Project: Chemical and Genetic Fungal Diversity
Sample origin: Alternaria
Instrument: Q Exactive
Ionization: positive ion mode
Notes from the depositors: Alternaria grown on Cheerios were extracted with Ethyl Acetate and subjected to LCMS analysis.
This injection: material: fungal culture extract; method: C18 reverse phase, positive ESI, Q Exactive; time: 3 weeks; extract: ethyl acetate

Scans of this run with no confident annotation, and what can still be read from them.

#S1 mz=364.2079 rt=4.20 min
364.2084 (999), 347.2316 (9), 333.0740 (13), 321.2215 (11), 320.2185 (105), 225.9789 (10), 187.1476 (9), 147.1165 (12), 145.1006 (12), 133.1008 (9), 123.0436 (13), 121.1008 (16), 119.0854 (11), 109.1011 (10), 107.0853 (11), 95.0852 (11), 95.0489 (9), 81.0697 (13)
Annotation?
Tentative composition C18H31NNaO5+. Another ion of the same compound would help confirm this. (p = 0.77).
Annotated peaks: m/z 81.0697 C6H9+; m/z 95.0489 C6H7O+; m/z 95.0852 C7H11+; m/z 107.0853 C8H11+; m/z 109.1011 C8H13+; m/z 119.0854 C9H11+; m/z 123.0436 C7H7O2+; m/z 133.1008 C10H13+; m/z 145.1006 C11H13+; m/z 147.1165 C11H15+; m/z 187.1476 C14H19+; m/z 320.2185 C17H31NNaO3+ loss of CO2; m/z 364.2084 precursor

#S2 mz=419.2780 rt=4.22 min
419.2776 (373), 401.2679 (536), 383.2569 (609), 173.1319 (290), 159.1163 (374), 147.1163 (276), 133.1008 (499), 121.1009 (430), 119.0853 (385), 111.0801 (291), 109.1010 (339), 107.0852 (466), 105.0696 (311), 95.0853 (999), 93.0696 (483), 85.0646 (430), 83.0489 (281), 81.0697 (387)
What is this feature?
Likely formula C25H38O5 ([M+H]+, ion C25H39O5+). (p = 0.84).
Annotated peaks: m/z 81.0697 C6H9+; m/z 83.0489 C5H7O+; m/z 85.0646 C5H9O+; m/z 93.0696 C7H9+; m/z 95.0853 C7H11+; m/z 105.0696 C8H9+; m/z 107.0852 C8H11+; m/z 109.1010 C8H13+; m/z 111.0801 C7H11O+; m/z 119.0853 C9H11+; m/z 133.1008 C10H13+; m/z 147.1163 C11H15+; m/z 159.1163 C12H15+; m/z 173.1319 C13H17+; m/z 383.2569 C25H35O3+ loss of 2 H2O; m/z 401.2679 C25H37O4+ loss of H2O; m/z 419.2776 precursor

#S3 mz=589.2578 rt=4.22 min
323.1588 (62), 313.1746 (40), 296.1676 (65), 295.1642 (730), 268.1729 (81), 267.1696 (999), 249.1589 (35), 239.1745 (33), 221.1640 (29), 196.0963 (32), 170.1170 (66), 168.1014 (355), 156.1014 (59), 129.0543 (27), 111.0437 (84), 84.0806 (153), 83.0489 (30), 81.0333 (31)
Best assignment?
By mass alone: 170.1170 C9H16NO2+, 156.1014 C8H14NO2+, 111.0437 C6H7O2+, 84.0806 C5H10N+. Formula candidates: C30H41N2O8S+, score 0.09. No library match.

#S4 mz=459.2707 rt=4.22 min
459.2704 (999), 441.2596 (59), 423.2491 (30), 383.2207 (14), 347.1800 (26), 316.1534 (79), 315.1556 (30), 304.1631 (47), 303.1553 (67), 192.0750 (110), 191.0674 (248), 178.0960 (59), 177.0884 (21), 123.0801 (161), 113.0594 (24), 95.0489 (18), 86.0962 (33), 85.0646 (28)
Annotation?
Mass differences fit H2O to 441.2596, 2 H2O to 423.2491. By mass alone: 123.0801 C8H11O+, 113.0594 C6H9O2+, 95.0489 C6H7O+, 86.0962 C5H12N+, 85.0646 C5H9O+. Formula: undetermined. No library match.

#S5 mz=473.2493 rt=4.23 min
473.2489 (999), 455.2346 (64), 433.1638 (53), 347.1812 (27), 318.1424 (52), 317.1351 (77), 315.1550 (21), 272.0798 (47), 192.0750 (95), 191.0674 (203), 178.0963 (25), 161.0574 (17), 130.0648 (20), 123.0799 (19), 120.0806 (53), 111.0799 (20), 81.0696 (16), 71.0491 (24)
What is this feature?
By mass alone: 130.0648 C9H8N+, 123.0799 C8H11O+, 120.0806 C8H10N+, 111.0799 C7H11O+, 81.0696 C6H9+, 71.0491 C4H7O+. Formula: undetermined. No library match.

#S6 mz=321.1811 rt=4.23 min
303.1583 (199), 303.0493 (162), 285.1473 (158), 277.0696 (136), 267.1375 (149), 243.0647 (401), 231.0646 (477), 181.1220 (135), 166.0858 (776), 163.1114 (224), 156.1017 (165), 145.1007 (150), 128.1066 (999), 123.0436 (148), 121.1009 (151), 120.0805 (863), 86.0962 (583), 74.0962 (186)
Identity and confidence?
Tentative composition C17H25N2O4+. This scan alone may not settle the call. (p = 0.66).
Annotated peaks: m/z 74.0962 C4H12N+; m/z 86.0962 C5H12N+; m/z 120.0805 C8H10N+; m/z 123.0436 C7H7O2+; m/z 128.1066 C7H14NO+; m/z 145.1007 C11H13+; m/z 156.1017 C8H14NO2+; m/z 163.1114 C11H15O+; m/z 166.0858 C9H12NO2+; m/z 181.1220 C11H17O2+

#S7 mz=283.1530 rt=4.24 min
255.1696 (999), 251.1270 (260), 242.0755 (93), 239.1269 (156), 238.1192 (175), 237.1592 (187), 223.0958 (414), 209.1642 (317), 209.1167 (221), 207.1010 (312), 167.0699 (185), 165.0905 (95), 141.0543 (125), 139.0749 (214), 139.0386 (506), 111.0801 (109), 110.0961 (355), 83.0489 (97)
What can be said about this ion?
Mass differences fit CH4O to 251.1270. By mass alone: 141.0543 C7H9O3+, 139.0386 C7H7O3+, 111.0801 C7H11O+, 110.0961 C7H12N+, 83.0489 C5H7O+. Formula: undetermined. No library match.

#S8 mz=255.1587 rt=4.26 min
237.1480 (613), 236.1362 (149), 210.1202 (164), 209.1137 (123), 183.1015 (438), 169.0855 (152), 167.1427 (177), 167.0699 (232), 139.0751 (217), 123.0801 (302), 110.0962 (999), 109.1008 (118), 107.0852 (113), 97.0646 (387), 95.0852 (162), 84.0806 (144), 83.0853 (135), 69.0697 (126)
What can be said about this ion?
Mass differences fit H2O to 237.1480, C6H10O4 to 109.1008. By mass alone: 167.1427 C11H19O+, 167.0699 C9H11O3+, 139.0751 C8H11O2+, 123.0801 C8H11O+, 110.0962 C7H12N+, 109.1008 C8H13+, 107.0852 C8H11+, 97.0646 C6H9O+, 95.0852 C7H11+, 84.0806 C5H10N+, 83.0853 C6H11+, 69.0697 C5H9+. Formula: undetermined. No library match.

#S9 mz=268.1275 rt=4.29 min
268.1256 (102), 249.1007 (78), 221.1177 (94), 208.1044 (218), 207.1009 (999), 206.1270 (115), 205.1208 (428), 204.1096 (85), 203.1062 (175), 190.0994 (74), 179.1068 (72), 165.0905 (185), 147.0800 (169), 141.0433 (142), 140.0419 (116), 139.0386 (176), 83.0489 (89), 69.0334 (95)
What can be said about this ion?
By mass alone: 139.0386 C7H7O3+, 83.0489 C5H7O+, 69.0334 C4H5O+. Formula candidates: C12H18N3O4+, score 0.14. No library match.

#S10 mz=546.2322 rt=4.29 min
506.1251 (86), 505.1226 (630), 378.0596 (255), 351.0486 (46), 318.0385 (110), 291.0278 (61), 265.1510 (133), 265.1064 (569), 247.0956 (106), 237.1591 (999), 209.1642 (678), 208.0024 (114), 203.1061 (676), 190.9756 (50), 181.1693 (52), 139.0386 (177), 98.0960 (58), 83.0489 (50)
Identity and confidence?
Composition C28H36NO10+; not identified further. Another ion of the same compound would help confirm this.

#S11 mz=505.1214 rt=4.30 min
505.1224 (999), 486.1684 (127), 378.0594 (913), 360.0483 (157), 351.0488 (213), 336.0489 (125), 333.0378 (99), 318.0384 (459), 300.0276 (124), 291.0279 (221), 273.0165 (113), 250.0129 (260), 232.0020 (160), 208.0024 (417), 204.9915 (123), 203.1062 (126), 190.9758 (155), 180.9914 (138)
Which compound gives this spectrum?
Formula candidates: C18H25N4O11S+, score 0.33. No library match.

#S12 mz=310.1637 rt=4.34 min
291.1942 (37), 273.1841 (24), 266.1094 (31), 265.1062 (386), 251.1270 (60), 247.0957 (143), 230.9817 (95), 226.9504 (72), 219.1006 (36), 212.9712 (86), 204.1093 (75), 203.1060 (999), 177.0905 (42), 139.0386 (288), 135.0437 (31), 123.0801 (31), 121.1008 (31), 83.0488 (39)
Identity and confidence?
Likely formula C16H20O5 ([M+NH4]+, ion C16H24NO5+). (p = 0.85).
Annotated peaks: m/z 139.0386 C7H7O3+; m/z 177.0905 C11H13O2+; m/z 203.1060 C13H15O2+; m/z 247.0957 C14H15O4+ loss of C2H9NO; m/z 251.1270 C14H19O4+ loss of C2H5NO; m/z 265.1062 C14H17O5+ loss of C2H7N

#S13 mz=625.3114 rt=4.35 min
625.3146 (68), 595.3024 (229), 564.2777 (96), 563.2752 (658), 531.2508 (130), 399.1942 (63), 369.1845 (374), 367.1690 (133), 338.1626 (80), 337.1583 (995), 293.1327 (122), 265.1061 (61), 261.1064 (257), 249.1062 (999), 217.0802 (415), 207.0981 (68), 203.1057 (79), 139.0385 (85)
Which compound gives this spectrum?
Mass differences fit CH2O to 595.3024. By mass alone: 139.0385 C7H7O3+. Formula: undetermined. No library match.

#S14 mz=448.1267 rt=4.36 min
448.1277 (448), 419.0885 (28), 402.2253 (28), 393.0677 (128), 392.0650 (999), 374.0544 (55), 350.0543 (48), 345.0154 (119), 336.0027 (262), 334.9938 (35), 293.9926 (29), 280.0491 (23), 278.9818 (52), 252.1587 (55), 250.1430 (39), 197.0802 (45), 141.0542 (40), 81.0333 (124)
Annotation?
Reads as metal adduct ion. (p = 0.50)

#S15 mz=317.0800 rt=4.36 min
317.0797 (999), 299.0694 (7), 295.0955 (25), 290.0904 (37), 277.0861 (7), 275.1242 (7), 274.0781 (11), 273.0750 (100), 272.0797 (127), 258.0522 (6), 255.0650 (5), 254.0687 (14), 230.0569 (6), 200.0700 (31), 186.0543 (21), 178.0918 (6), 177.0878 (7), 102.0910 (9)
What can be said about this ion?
Tentative composition C20H13O4+. Another ion of the same compound would help confirm this.

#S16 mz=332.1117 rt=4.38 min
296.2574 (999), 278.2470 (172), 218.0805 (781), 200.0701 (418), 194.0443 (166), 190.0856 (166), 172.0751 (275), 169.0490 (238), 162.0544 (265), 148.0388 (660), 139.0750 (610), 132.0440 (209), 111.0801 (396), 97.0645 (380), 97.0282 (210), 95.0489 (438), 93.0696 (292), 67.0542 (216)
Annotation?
Composition C17H18NO6+; not identified further. (p = 0.98).
Annotated peaks: m/z 67.0542 C5H7+; m/z 93.0696 C7H9+; m/z 95.0489 C6H7O+; m/z 97.0282 C5H5O2+; m/z 97.0645 C6H9O+; m/z 111.0801 C7H11O+; m/z 132.0440 C8H6NO+; m/z 139.0750 C8H11O2+; m/z 148.0388 C8H6NO2+; m/z 162.0544 C9H8NO2+; m/z 169.0490 C8H9O4+; m/z 172.0751 C11H10NO+; m/z 190.0856 C11H12NO2+; m/z 194.0443 C9H8NO4+; m/z 200.0701 C12H10NO2+; m/z 218.0805 C12H12NO3+

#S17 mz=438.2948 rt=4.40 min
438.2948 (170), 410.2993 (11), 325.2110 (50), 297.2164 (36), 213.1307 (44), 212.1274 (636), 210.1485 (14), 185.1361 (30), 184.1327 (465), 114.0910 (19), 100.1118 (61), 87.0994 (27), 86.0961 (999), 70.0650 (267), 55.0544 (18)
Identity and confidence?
Likely formula C23H39N3O5 ([M+H]+, ion C23H40N3O5+). (p = 0.82).
Annotated peaks: m/z 70.0650 C4H8N+; m/z 86.0961 C5H12N+; m/z 100.1118 C6H14N+; m/z 184.1327 C10H18NO2+; m/z 212.1274 C11H18NO3+; m/z 325.2110 C17H29N2O4+; m/z 438.2948 precursor

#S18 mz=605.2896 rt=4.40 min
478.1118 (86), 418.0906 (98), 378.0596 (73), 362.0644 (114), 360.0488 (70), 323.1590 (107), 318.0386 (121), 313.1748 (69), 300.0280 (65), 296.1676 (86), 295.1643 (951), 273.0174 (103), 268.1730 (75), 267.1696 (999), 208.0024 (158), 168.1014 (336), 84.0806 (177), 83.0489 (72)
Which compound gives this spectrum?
By mass alone: 84.0806 C5H10N+, 83.0489 C5H7O+. Formula: undetermined. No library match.

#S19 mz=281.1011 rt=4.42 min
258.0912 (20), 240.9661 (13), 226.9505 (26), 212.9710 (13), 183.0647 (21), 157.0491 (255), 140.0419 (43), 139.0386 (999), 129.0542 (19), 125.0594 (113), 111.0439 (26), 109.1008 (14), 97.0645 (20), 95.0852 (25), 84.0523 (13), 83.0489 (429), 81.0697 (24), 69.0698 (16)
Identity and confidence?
Likely formula C14H16O6 ([M+H]+, ion C14H17O6+). (p = 0.86).
Annotated peaks: m/z 83.0489 C5H7O+; m/z 125.0594 C7H9O2+; m/z 139.0386 C7H7O3+; m/z 157.0491 C7H9O4+

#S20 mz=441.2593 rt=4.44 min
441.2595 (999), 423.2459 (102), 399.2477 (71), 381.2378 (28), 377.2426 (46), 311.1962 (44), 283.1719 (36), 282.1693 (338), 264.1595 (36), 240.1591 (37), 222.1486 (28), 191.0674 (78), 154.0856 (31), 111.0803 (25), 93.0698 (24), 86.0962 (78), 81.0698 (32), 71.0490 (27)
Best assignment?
Mass differences fit CH2O2 + H2O to 377.2426. By mass alone: 154.0856 C8H12NO2+, 111.0803 C7H11O+, 93.0698 C7H9+, 86.0962 C5H12N+, 81.0698 C6H9+, 71.0490 C4H7O+. Formula: undetermined. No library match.

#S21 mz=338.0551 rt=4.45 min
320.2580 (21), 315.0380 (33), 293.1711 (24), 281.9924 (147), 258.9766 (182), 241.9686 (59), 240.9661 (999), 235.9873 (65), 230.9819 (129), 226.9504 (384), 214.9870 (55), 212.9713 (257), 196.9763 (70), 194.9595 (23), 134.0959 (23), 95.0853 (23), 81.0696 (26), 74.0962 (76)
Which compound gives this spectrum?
Reads as inorganic or metal-containing ion. (p = 0.80)

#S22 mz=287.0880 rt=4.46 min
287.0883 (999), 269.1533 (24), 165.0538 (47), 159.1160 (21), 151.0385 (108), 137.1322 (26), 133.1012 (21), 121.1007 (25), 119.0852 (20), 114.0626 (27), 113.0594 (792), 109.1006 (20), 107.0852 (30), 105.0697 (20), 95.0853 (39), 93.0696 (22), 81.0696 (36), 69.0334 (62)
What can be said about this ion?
Likely formula C14H16O5 ([M+Na]+, ion C14H16NaO5+). (p = 0.75).
Annotated peaks: m/z 69.0334 C4H5O+; m/z 81.0696 C6H9+; m/z 95.0853 C7H11+; m/z 113.0594 C6H9O2+; m/z 151.0385 C8H7O3+; m/z 165.0538 C9H9O3+; m/z 287.0883 precursor

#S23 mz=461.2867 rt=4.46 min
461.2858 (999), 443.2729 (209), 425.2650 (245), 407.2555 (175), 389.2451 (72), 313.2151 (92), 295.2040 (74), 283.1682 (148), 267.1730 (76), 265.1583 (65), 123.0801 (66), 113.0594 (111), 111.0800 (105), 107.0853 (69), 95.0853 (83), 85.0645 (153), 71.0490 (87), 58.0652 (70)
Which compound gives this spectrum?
Likely formula C27H40O6 ([M+H]+, ion C27H41O6+). (p = 0.72).
Annotated peaks: m/z 71.0490 C4H7O+; m/z 85.0645 C5H9O+; m/z 95.0853 C7H11+; m/z 107.0853 C8H11+; m/z 111.0800 C7H11O+; m/z 113.0594 C6H9O2+; m/z 123.0801 C8H11O+; m/z 267.1730 C19H23O+; m/z 283.1682 C19H23O2+; m/z 295.2040 C21H27O+; m/z 313.2151 C21H29O2+; m/z 389.2451 C27H33O2+ loss of H8O4; m/z 407.2555 C27H35O3+ loss of 3 H2O; m/z 461.2858 precursor

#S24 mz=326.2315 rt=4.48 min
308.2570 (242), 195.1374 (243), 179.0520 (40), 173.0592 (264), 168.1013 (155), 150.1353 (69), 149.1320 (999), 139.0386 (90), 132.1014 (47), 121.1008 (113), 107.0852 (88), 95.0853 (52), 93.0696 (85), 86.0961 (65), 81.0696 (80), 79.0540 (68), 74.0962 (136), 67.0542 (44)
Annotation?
Likely formula C18H31NO4 ([M+H]+, ion C18H32NO4+). (p = 0.84).
Ranked candidates for C18H31NO4 [M+H]+: N-<9,10-dihydrojasmonoyl>-(S)-isoleucine, CCCCCC1C(=O)CCC1CC(=O)NC(C(=O)O)C(C)CC, p=0.18; none of these, p=0.82
Annotated peaks: m/z 67.0542 C5H7+; m/z 74.0962 C4H12N+; m/z 79.0540 C6H7+; m/z 81.0696 C6H9+; m/z 86.0961 C5H12N+; m/z 93.0696 C7H9+; m/z 95.0853 C7H11+; m/z 107.0852 C8H11+; m/z 132.1014 C6H14NO2+; m/z 139.0386 C7H7O3+; m/z 149.1320 C11H17+; m/z 168.1013 C9H14NO2+; m/z 173.0592 C11H9O2+; m/z 195.1374 C12H19O2+

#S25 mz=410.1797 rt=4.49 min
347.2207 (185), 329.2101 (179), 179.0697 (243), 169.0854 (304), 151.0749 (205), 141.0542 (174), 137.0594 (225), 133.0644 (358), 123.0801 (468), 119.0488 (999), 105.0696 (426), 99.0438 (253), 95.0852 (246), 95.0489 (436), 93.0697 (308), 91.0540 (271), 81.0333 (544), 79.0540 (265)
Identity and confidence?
Tentative composition C20H28NO8+. (p = 0.63).
Ranked candidates for C20H24O8 [M+NH4]+: Vermiculine, CC(=O)CC1CCC(=O)C=CC(=O)OC(CC(C)=O)CCC(=O)C=CC(=O)O1, p=0.21; Vermiculinic acid, CC(=O)C=CCCC(=O)C=CC(=O)OC(CCC(=O)C=CC(=O)O)CC(C)=O, p=0.13; none of these, p=0.66
Annotated peaks: m/z 79.0540 C6H7+; m/z 81.0333 C5H5O+; m/z 91.0540 C7H7+; m/z 93.0697 C7H9+; m/z 95.0489 C6H7O+; m/z 95.0852 C7H11+; m/z 99.0438 C5H7O2+; m/z 105.0696 C8H9+; m/z 119.0488 C8H7O+; m/z 123.0801 C8H11O+; m/z 133.0644 C9H9O+; m/z 137.0594 C8H9O2+; m/z 141.0542 C7H9O3+; m/z 151.0749 C9H11O2+; m/z 169.0854 C9H13O3+; m/z 179.0697 C10H11O3+
